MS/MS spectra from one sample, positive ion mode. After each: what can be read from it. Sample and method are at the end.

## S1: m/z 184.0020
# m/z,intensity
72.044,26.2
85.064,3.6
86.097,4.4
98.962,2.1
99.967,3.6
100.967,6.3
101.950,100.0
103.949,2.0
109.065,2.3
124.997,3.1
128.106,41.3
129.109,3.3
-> Likely inorganic or metal-containing ion. RT 4.8 min.

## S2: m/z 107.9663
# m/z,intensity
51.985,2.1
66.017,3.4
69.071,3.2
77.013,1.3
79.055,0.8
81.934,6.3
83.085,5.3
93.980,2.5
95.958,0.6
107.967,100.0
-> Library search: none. Formula: undetermined. RT 4.8 min.

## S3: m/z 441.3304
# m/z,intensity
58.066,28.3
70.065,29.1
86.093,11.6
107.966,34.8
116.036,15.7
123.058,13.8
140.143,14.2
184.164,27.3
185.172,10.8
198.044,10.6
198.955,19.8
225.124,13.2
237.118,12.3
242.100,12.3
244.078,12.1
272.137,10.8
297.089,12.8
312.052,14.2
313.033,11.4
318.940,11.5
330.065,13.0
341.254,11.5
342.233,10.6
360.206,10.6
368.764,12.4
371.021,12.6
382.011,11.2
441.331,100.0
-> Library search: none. Formula: undetermined. Fragments with one fitting formula: 140.143 C9H18N+, 70.065 C4H8N+. Often a marker: 70.065 (proline immonium); isomers are possible. RT 4.6 min.

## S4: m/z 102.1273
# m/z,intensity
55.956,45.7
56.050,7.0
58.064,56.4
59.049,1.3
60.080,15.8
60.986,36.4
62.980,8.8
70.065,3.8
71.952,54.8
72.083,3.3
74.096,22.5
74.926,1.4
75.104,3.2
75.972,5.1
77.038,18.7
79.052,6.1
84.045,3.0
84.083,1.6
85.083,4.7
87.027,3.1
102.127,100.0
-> Ion C6H16N+, likely [M+H]+ of C6H15N; structure open. RT 4.7 min.

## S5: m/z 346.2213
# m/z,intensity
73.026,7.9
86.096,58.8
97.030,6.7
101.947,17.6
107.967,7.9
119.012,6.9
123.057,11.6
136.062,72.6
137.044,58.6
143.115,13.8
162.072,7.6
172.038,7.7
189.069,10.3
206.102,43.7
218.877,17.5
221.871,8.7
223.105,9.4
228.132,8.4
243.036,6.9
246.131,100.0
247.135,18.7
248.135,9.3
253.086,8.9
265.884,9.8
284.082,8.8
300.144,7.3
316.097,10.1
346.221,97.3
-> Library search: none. Formula: undetermined. Fragments with one fitting formula: 86.096 C5H12N+. Often a marker: 86.096 (leucine or isoleucine immonium); isomers are possible. RT 4.3 min.

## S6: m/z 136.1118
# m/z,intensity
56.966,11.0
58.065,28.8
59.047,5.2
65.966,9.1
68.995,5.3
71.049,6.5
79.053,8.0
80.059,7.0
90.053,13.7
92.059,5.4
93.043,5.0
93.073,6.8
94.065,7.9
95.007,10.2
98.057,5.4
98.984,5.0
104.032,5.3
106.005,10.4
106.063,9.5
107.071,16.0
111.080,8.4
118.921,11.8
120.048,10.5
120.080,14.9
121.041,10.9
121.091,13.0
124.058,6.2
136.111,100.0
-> Ion formula C9H14N+; adduct and structure open. RT 4.7 min.

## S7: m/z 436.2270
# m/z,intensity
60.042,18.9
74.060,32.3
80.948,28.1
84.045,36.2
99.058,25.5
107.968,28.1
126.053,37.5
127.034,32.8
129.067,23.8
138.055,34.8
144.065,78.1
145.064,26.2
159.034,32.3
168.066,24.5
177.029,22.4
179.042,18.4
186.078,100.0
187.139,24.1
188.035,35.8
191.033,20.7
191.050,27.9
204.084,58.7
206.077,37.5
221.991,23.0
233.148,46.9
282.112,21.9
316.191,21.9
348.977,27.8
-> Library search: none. Formula: undetermined. Mass differences fit C8H13NO5 to 233.148. Fragments with one fitting formula: 144.065 C6H10NO3+, 84.045 C4H6NO+, 74.060 C3H8NO+. Often a marker: 84.045 (glutamate or glutamine fragment); isomers are possible. RT 4.6 min.

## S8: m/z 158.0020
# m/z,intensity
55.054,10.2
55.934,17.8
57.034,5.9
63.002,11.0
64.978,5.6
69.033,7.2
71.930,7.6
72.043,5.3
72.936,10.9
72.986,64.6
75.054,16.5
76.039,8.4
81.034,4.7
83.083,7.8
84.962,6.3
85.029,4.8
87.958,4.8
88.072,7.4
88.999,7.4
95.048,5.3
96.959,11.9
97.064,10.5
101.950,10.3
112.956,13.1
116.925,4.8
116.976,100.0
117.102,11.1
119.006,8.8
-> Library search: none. Tentative formulas, best first: C4H4N3O2S+ (score 0.09, explains 28%). Fragments with one fitting formula: 57.034 C3H5O+. RT 4.1 min.

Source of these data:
Study organism: Homo sapiens
Instrument: 6545 Q-TOF LC/MS
Study: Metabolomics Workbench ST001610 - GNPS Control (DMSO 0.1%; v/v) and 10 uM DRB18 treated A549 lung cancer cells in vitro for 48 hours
